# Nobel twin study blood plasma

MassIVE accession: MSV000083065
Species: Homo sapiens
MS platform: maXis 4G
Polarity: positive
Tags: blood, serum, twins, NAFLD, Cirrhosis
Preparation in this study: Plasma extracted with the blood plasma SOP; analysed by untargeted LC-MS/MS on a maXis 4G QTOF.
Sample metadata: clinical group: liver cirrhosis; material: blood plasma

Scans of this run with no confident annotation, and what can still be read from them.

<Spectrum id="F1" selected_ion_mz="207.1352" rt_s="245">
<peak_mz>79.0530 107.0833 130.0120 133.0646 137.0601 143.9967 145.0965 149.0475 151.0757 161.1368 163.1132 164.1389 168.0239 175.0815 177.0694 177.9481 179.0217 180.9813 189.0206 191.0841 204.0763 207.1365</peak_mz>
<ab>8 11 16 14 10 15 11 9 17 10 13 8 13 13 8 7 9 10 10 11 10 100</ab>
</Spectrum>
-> Tentative composition C11H20NaO2+. Another ion of the same compound would help confirm this.

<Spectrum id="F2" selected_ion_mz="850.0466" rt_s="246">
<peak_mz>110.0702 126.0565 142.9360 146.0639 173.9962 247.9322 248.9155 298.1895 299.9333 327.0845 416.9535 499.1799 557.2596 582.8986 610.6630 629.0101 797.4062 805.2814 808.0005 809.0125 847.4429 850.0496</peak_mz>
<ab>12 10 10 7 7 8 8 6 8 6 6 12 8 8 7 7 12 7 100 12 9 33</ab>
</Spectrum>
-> Neutral losses: C3H6 to 808.0005. No formula scored well. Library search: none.

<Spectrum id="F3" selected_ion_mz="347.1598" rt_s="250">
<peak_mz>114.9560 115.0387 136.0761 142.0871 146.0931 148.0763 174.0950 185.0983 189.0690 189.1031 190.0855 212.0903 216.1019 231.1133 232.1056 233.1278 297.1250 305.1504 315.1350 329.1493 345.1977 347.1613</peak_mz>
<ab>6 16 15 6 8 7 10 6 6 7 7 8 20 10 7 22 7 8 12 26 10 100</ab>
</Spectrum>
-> Likely formula C18H22N2O5 ([M+H]+, ion C18H23N2O5+).

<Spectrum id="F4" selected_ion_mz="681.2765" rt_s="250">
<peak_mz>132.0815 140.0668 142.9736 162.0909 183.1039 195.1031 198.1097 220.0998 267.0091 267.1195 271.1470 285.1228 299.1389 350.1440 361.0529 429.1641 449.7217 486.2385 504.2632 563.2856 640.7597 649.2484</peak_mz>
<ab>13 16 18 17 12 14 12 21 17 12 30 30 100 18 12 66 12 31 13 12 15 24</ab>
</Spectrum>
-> Neutral losses: CH4O to 649.2484. No formula scored well. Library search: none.

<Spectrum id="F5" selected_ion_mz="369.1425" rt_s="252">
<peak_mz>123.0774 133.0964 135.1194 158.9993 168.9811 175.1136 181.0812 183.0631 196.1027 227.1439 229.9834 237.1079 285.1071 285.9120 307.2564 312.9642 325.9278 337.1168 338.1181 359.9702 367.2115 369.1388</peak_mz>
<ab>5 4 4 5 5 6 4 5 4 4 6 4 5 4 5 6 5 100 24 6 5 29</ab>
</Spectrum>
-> Tentative composition C18H22N2NaO5+. Another ion of the same compound would help confirm this.

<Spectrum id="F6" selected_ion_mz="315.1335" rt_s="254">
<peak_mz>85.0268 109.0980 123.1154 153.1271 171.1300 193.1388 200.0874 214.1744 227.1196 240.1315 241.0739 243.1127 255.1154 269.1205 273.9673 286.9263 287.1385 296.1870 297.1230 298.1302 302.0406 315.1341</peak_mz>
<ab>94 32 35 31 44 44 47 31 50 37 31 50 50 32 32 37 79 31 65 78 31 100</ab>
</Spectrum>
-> Neutral losses: H2O to 297.1230, CO to 287.1385. Small ions: 153.1271 C10H17O+. No formula scored well. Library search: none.

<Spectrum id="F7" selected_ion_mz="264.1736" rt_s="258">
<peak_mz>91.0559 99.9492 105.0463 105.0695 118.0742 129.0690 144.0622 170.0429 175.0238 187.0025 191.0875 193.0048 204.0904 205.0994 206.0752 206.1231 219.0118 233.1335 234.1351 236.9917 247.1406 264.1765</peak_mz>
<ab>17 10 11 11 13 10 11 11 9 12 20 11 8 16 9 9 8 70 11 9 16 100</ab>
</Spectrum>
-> Neutral losses: C3H9N to 205.0994. Small ions: 105.0695 C8H9+. No formula scored well. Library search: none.

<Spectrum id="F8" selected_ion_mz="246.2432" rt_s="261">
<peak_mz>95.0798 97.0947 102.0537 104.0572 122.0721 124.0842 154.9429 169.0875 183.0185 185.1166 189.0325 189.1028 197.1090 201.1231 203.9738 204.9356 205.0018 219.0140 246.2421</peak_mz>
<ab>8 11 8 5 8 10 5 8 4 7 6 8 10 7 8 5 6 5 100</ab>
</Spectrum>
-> Ion formula C14H32NO2+; adduct and structure open. A better scan would help confirm this.
